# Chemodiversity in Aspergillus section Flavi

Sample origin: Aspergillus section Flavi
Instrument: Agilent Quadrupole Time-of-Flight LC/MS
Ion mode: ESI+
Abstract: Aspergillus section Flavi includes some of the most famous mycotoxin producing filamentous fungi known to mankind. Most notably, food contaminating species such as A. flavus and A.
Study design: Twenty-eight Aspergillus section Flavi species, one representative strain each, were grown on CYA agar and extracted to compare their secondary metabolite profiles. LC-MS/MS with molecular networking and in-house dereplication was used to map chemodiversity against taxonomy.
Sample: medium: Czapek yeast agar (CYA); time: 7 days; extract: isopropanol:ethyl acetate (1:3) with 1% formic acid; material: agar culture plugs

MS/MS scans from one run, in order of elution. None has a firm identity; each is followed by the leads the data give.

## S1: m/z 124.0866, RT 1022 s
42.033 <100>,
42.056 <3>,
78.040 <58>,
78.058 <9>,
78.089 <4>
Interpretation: [M+H]+ of C6H9N3; a weak lead is 3,3'-Iminobispropanenitrile, N#CCCNCCC#N or something close to it. Class: Organonitrogen compounds. This scan alone may not settle the call.
Chance of each structure for C6H9N3 [M+H]+: 3,3'-Iminobispropanenitrile, N#CCCNCCC#N (44%) | 2,5-dimethylpyrimidin-4-amine, Cc1ncc(C)c(N)n1 (17%) | other (39%)
Peaks: 42.033 C2H4N+

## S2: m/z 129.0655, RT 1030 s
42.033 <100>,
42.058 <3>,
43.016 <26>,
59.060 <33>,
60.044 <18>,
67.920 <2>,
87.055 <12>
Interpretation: Ion formula probably C5H9N2O2+.
Chance of each structure: CC(=O)NCC(N)C(=O)O as [M+H-H2O]+ (9%) | N-(2-oxoazetidin-3-yl)acetamide, CC(=O)NC1CNC1=O as [M+H]+ (4%) | other (87%)
Peaks: 42.033 C2H4N+ | 59.060 C2H7N2+ | 60.044 C2H6NO+ | 87.055 C3H7N2O+

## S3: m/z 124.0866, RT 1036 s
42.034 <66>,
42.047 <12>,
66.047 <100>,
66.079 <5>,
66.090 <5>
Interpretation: Ion C6H10N3+, likely [M+H]+ of C6H9N3; structure open.
Chance of each structure for C6H9N3 [M+H]+: 2-amino-4,6-dimethylpyrimidine, Cc1cc(C)nc(N)n1 (28%) | benzene-1,3,5-triamine, Nc1cc(N)cc(N)c1 (4%) | other (68%)
Peaks: 42.034 C2H4N+

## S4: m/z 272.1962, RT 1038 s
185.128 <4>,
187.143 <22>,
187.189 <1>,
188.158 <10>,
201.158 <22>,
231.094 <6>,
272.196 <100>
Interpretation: Ion formula probably C13H26N3O3+. This scan alone may not settle the call.

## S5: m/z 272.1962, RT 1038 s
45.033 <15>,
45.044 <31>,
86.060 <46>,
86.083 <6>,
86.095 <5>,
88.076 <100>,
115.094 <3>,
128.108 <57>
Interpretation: Ion formula probably C13H26N3O3+. This scan alone may not settle the call.
Peaks: 45.033 C2H5O+ | 86.060 C4H8NO+ | 86.095 C5H12N+ | 88.076 C4H10NO+

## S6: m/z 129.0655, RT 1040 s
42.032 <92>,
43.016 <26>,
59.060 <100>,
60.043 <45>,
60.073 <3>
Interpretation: The ion is C5H9N2O2+. This scan alone may not settle the call.

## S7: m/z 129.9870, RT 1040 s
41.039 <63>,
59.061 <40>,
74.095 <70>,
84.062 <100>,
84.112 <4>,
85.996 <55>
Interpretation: Mass differences fit CO2 to 85.996.

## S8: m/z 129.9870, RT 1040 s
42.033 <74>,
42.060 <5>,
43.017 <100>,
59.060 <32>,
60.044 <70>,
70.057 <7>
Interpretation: Unassigned.

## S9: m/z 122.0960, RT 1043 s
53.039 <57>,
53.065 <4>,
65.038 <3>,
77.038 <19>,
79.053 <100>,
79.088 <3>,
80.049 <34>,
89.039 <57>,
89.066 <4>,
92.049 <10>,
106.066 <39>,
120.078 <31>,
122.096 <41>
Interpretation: The ion is C8H12N+. Class: Pyridines and derivatives. This scan alone may not settle the call.
Peaks: 53.039 C4H5+ | 77.038 C6H5+ | 79.053 C6H7+ | 80.049 C5H6N+ | 92.049 C6H6N+ | 122.096 precursor

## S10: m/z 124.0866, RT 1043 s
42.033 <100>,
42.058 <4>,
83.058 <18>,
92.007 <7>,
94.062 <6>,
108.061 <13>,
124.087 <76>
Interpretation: Tentatively 3,3'-Iminobispropanenitrile, N#CCCNCCC#N (C6H9N3, [M+H]+). Class: Organonitrogen compounds.
Chance of each structure for C6H9N3 [M+H]+: 3,3'-Iminobispropanenitrile, N#CCCNCCC#N (66%) | 2,5-dimethylpyrimidin-4-amine, Cc1ncc(C)c(N)n1 (10%) | other (24%)
Peaks: 42.033 C2H4N+ | 124.087 precursor

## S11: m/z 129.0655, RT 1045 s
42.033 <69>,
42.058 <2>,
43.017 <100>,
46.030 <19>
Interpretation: The ion is C5H9N2O2+. This scan alone may not settle the call.
Peaks: 43.017 C2H3O+

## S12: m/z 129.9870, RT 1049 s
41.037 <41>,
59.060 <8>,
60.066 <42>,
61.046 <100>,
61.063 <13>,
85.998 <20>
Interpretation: Mass differences fit CO2 to 85.998.

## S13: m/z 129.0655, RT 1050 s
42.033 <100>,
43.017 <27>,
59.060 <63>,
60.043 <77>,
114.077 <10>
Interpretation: Ion C5H9N2O2+, likely [M+H]+ of C5H8N2O2; structure open. This scan alone may not settle the call.
Peaks: 42.033 C2H4N+ | 59.060 C2H7N2+ | 60.043 C2H6NO+

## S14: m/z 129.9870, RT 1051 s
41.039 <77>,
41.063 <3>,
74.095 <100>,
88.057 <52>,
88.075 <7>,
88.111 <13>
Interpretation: No confident match or formula.

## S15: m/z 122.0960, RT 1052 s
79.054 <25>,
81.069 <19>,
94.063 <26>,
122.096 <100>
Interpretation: The ion is C8H12N+.
Peaks: 79.054 C6H7+ | 81.069 C6H9+ | 122.096 precursor

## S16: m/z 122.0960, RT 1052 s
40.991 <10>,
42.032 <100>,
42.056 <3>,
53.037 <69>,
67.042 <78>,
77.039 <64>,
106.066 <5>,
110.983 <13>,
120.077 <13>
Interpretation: The ion is C8H12N+. This scan alone may not settle the call.

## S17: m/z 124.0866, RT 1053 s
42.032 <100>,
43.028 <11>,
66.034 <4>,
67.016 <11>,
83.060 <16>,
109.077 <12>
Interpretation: The ion is C6H10N3+. This scan alone may not settle the call.

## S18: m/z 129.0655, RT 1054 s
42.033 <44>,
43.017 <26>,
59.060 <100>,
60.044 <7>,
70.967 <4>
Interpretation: Ion C5H9N2O2+, likely [M+H]+ of C5H8N2O2; structure open. This scan alone may not settle the call.
Peaks: 43.017 C2H3O+ | 59.060 C2H7N2+ | 60.044 C2H6NO+

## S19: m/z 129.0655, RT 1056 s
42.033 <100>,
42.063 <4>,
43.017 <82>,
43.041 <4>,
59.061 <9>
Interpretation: Ion formula probably C5H9N2O2+.
Peaks: 42.033 C2H4N+ | 43.017 C2H3O+ | 59.061 C2H7N2+

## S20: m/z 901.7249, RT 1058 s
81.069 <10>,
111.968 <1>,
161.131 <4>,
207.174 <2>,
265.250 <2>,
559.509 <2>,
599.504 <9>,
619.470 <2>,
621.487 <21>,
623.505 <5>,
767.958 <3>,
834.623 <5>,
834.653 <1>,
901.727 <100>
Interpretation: Ion formula probably C57H98NaO6+.
Peaks: 81.069 C6H9+ | 207.174 C14H23O+ | 265.250 C16H34NaO+ | 559.509 C37H67O3+ | 599.504 C39H67O4+ | 621.487 C41H65O4+ | 901.727 precursor

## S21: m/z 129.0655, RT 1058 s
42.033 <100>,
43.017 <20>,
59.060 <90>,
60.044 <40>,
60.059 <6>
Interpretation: Ion C5H9N2O2+, likely [M+H]+ of C5H8N2O2; structure open. This scan alone may not settle the call.
Peaks: 42.033 C2H4N+ | 43.017 C2H3O+ | 59.060 C2H7N2+ | 60.044 C2H6NO+

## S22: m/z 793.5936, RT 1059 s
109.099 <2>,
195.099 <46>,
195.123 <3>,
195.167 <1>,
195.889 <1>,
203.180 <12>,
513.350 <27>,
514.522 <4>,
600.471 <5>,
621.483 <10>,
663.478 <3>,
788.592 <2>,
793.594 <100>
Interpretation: Ion C48H82NaO7+, likely [M+Na]+ of C48H82O7; structure open. This scan alone may not settle the call.
Peaks: 195.099 C9H16NaO3+ | 203.180 C15H23+ | 600.471 C36H65NaO5+• | 621.483 C39H66NaO4+ | 793.594 precursor

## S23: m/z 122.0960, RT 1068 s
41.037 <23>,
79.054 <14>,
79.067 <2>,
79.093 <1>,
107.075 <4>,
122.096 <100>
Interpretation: The ion is C8H12N+.

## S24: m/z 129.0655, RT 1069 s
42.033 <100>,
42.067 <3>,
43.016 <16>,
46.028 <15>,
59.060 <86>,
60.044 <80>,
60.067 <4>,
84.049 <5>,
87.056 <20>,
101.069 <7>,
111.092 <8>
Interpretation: The ion is C5H9N2O2+. This scan alone may not settle the call.
Peaks: 42.033 C2H4N+ | 46.028 CH4NO+ | 59.060 C2H7N2+ | 60.044 C2H6NO+ | 87.056 C3H7N2O+

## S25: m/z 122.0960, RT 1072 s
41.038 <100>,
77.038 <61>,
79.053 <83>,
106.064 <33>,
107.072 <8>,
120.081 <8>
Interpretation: Ion C8H12N+, likely [M+H]+ of C8H11N; structure open. Class: Pyridines and derivatives. This scan alone may not settle the call.
Chance of each structure for C8H11N [M+H]+: 2,4,6-Trimethylpyridine, Cc1cc(C)nc(C)c1 (26%) | 2,3,5-Trimethylpyridine, Cc1cnc(C)c(C)c1 (7%) | 2,3,6-trimethylpyridine, Cc1ccc(C)c(C)n1 (7%) | other (60%)
Peaks: 41.038 C3H5+ | 77.038 C6H5+ | 106.064 C7H8N+

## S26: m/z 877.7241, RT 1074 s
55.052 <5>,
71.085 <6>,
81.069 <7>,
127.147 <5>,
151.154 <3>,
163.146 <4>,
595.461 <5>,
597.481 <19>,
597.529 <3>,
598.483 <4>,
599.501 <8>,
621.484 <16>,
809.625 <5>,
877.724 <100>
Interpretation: Ion formula probably C55H98NaO6+.

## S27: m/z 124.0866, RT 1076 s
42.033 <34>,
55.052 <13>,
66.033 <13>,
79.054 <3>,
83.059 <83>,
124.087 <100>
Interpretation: The ion is C6H10N3+. This scan alone may not settle the call.

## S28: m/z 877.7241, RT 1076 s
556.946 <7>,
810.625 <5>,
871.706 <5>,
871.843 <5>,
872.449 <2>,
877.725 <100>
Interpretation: Ion formula probably C55H98NaO6+. This scan alone may not settle the call.

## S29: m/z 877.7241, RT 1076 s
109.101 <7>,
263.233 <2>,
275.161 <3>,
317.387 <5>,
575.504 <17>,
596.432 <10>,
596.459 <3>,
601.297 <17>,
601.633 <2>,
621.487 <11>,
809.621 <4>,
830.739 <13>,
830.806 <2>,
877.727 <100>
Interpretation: Ion formula probably C55H98NaO6+.
